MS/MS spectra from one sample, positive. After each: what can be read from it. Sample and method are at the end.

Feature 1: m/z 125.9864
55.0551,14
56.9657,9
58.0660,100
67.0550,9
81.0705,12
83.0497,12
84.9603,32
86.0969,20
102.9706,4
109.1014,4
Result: Not annotated. Elutes at 4.5 min.

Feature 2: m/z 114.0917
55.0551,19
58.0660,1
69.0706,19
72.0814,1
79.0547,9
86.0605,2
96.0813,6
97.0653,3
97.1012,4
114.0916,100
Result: Tentatively Caprolactam, OC1=NCCCCC1 (C6H11NO, [M+H]+). Elutes at 4.5 min.
Assigned peaks: 55.0551 C4H7+ (loss of C2H5NO); 58.0660 C3H8N+ (loss of C3H4O); 69.0706 C5H9+ (loss of CH3NO); 72.0814 C4H10N+ (loss of C2H2O); 79.0547 C6H7+ (loss of H2O + NH3); 86.0605 C4H8NO+ (loss of C2H4); 96.0813 C6H10N+ (loss of H2O); 97.0653 C6H9O+ (loss of NH3); 114.0916 precursor
Possible structures for C6H11NO [M+H]+ (probability): Caprolactam, OC1=NCCCCC1: 0.54; Cyclohexanone oxime, ON=C1CCCCC1: 0.07; none of these: 0.39

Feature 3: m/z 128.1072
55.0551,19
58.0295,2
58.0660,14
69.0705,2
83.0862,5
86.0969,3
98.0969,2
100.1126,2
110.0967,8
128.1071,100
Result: Likely formula C7H13NO ([M+H]+, ion C7H14NO+). Elutes at 4.6 min.
Assigned peaks: 55.0551 C4H7+ (loss of C3H7NO); 58.0295 C2H4NO+ (loss of C5H10); 58.0660 C3H8N+ (loss of C4H6O); 69.0705 C5H9+ (loss of C2H5NO); 83.0862 C6H11+ (loss of CH3NO); 86.0969 C5H12N+ (loss of C2H2O); 98.0969 C6H12N+ (loss of CH2O); 100.1126 C6H14N+ (loss of CO); 110.0967 C7H12N+ (loss of H2O); 128.1071 precursor

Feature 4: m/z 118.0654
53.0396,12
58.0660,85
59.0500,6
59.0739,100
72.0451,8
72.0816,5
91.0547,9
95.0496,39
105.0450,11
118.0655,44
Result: Composition C8H8N+; not identified further. Elutes at 4.6 min.

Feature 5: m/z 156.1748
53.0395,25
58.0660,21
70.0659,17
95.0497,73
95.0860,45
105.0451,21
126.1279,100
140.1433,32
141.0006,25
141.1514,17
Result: Ion formula probably C10H22N+. Elutes at 4.6 min.
Assigned peaks: 53.0395 C4H5+ (loss of C6H17N)

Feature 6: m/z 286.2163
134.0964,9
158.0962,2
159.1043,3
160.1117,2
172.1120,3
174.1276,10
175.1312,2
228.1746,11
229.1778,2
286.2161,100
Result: Likely formula C19H27NO ([M+H]+, ion C19H28NO+). Elutes at 4.6 min.
Assigned peaks: 134.0964 C9H12N+ (loss of C10H16O); 158.0962 C11H12N+ (loss of C8H16O); 159.1043 C11H13N+•; 160.1117 C11H14N+ (loss of C8H14O); 172.1120 C12H14N+ (loss of C7H14O); 174.1276 C12H16N+ (loss of C7H12O); 228.1746 C16H22N+ (loss of C3H6O); 286.2161 precursor

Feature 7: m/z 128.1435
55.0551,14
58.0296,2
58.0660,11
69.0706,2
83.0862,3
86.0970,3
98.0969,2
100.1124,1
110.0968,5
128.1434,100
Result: Likely formula C8H17N ([M+H]+, ion C8H18N+). Elutes at 4.6 min.
Assigned peaks: 55.0551 C4H7+ (loss of C4H11N); 58.0660 C3H8N+ (loss of C5H10); 69.0706 C5H9+ (loss of C3H9N); 83.0862 C6H11+ (loss of C2H7N); 86.0970 C5H12N+ (loss of C3H6); 98.0969 C6H12N+ (loss of C2H6); 100.1124 C6H14N+ (loss of C2H4); 128.1434 precursor
Possible structures for C8H17N [M+H]+ (probability): N-ethylhex-2-en-1-amine, CCCC=CCNCC: 0.21; N-Ethyl-hexahydro-1H-azepine, CCN1CCCCCC1: 0.05; N-Ethylcyclohexylamine, CCNC1CCCCC1: 0.03; none of these: 0.71

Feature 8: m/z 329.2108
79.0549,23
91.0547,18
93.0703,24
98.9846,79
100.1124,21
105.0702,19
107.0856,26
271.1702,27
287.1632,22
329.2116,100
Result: Likely formula C21H28O3 ([M+H]+, ion C21H29O3+). Class: Benzopyrans. Elutes at 4.6 min.
Assigned peaks: 79.0549 C6H7+; 91.0547 C7H7+; 93.0703 C7H9+; 105.0702 C8H9+; 107.0856 C8H11+; 271.1702 C18H23O2+ (loss of C3H6O); 329.2116 precursor
Possible structures for C21H28O3 [M+H]+ (probability): CCCCCc1cc(O)c2c(c1)OC(C)(C)C1=C2CC(C)CC1=O: 0.11; CCCCCc1cc(O)c2c(c1)OC(C)(C)C1=C2C(=O)C(C)CC1: 0.05; none of these: 0.84

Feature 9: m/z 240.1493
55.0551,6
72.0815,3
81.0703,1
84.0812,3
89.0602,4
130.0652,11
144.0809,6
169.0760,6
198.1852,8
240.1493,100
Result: Composition C15H18N3+; not identified further. A better scan would help confirm this. Elutes at 4.6 min.
Assigned peaks: 55.0551 C4H7+ (loss of C11H11N3); 72.0815 C4H10N+ (loss of C11H8N2); 81.0703 C6H9+ (loss of C9H9N3); 84.0812 C5H10N+ (loss of C10H8N2); 130.0652 C9H8N+ (loss of C6H10N2); 144.0809 C10H10N+ (loss of C5H8N2); 169.0760 C11H9N2+ (loss of C4H9N); 240.1493 precursor

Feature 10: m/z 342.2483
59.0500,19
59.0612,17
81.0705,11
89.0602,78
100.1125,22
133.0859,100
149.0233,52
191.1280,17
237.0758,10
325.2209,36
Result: Fragments with one fitting formula: 133.0859 C6H13O3+, 100.1125 C6H14N+, 89.0602 C4H9O2+, 81.0705 C6H9+. Possible markers: 133.0859 (polyethylene glycol unit), 89.0602 (polyethylene glycol unit). Elutes at 4.6 min.

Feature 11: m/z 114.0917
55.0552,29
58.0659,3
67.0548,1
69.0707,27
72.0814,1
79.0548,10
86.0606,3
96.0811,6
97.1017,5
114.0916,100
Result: Tentatively Caprolactam, OC1=NCCCCC1 (C6H11NO, [M+H]+). Elutes at 4.7 min.
Assigned peaks: 55.0552 C4H7+ (loss of C2H5NO); 58.0659 C3H8N+ (loss of C3H4O); 67.0548 C5H7+ (loss of CH5NO); 69.0707 C5H9+ (loss of CH3NO); 79.0548 C6H7+ (loss of H2O + NH3); 86.0606 C4H8NO+ (loss of C2H4); 96.0811 C6H10N+ (loss of H2O); 114.0916 precursor
Possible structures for C6H11NO [M+H]+ (probability): Caprolactam, OC1=NCCCCC1: 0.54; Cyclohexanone oxime, ON=C1CCCCC1: 0.07; none of these: 0.39

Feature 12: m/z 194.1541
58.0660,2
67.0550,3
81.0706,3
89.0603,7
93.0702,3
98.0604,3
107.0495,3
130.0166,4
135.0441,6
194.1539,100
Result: Ion formula probably C12H20NO+. This spectrum alone may not be enough to confirm it. Elutes at 4.7 min.
Assigned peaks: 58.0660 C3H8N+ (loss of C9H12O); 67.0550 C5H7+ (loss of C7H13NO); 81.0706 C6H9+ (loss of C6H11NO); 93.0702 C7H9+ (loss of C5H11NO); 98.0604 C5H8NO+ (loss of C7H12); 107.0495 C7H7O+ (loss of C5H13N); 194.1539 precursor
Possible structures for C12H19NO [M+H]+ (probability): 1-azatricyclo[7.3.1.05,13]tridecan-2-one, O=C1CCC2CCCC3CCCN1C32: 0.12; none of these: 0.88

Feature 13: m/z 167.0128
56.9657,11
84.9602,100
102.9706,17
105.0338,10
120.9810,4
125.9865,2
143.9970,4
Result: Likely inorganic or metal-containing ion. Elutes at 4.7 min.

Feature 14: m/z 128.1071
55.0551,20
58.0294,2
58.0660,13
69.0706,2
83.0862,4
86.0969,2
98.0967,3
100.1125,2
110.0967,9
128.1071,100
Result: Likely formula C7H13NO ([M+H]+, ion C7H14NO+). Elutes at 4.7 min.
Assigned peaks: 55.0551 C4H7+ (loss of C3H7NO); 58.0294 C2H4NO+ (loss of C5H10); 58.0660 C3H8N+ (loss of C4H6O); 69.0706 C5H9+ (loss of C2H5NO); 83.0862 C6H11+ (loss of CH3NO); 86.0969 C5H12N+ (loss of C2H2O); 98.0967 C6H12N+ (loss of CH2O); 100.1125 C6H14N+ (loss of CO); 110.0967 C7H12N+ (loss of H2O); 128.1071 precursor
Possible structures for C7H13NO [M+H]+ (probability): azepane-1-carbaldehyde, O=CN1CCCCCC1: 0.07; azocan-2-one, O=C1CCCCCCN1: 0.03; none of these: 0.90

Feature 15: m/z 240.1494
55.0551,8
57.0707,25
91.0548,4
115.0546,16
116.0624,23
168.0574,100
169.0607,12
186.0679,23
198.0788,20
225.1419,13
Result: Composition C15H18N3+; not identified further. A better scan would help confirm this. Much of the strong signal is not assigned to this ion. Elutes at 4.8 min.

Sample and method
Organism listed for the study: Water
Preparation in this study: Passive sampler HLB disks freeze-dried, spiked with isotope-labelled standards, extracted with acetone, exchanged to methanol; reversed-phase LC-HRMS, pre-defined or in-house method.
Material: river water passive sampler extract
Method: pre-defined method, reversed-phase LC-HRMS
Keywords: Network
